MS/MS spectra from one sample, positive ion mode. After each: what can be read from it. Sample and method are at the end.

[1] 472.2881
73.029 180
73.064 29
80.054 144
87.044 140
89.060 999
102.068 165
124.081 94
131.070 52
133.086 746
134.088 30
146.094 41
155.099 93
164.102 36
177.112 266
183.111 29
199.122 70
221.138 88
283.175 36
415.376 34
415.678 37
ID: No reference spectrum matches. Candidate ion formulas, none certain: C22H43NNaO8+ (68% of fragment height). Low-mass fragments fit 133.086 C6H13O3+, 131.070 C6H11O3+, 89.060 C4H9O2+, 87.044 C4H7O2+, 73.029 C3H5O2+.

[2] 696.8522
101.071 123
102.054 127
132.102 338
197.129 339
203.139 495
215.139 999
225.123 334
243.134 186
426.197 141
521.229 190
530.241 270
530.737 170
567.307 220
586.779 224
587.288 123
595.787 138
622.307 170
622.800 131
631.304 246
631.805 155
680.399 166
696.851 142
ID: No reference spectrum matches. Formula: undetermined. Low-mass fragments fit 132.102 C6H14NO2+, 102.054 C4H8NO2+, 101.071 C4H9N2O+.

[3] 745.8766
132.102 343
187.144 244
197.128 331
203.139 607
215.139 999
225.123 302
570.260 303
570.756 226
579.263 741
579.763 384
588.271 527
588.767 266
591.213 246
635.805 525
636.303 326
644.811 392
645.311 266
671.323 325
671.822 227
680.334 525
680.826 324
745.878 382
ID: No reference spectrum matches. Formula: undetermined. Low-mass fragments fit 132.102 C6H14NO2+.

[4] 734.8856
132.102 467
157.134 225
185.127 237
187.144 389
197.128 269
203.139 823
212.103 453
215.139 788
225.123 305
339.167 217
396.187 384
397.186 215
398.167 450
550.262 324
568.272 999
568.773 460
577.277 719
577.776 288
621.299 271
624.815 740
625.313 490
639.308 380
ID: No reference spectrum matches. Formula: undetermined. Low-mass fragments fit 157.134 C8H17N2O+, 132.102 C6H14NO2+.

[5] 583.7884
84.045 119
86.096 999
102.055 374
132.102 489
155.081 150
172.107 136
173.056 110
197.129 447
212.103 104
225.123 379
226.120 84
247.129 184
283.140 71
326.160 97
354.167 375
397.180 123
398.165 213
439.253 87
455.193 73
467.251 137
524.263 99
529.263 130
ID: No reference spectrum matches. Formula: undetermined. Low-mass fragments fit 172.107 C7H14N3O2+, 155.081 C7H11N2O2+, 132.102 C6H14NO2+, 102.055 C4H8NO2+, 86.096 C5H12N+, 84.045 C4H6NO+.

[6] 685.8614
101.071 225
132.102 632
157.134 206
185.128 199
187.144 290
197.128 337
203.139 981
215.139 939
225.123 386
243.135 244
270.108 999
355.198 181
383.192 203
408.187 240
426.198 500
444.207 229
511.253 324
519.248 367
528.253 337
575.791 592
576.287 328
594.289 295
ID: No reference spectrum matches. Formula: undetermined. Low-mass fragments fit 157.134 C8H17N2O+, 132.102 C6H14NO2+, 101.071 C4H9N2O+.

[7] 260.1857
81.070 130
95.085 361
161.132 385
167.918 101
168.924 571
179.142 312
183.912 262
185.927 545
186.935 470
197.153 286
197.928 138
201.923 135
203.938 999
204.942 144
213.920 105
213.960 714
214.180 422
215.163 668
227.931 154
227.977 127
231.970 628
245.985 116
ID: Best ion formula, uncertain: C13H26NO4+. Much of the strong signal is not assigned to this ion.

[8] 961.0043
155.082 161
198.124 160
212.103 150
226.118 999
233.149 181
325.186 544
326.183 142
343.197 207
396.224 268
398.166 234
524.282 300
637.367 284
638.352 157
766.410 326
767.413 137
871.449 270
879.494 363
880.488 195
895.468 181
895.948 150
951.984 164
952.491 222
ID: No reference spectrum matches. Formula: undetermined. Low-mass fragments fit 155.082 C7H11N2O2+.
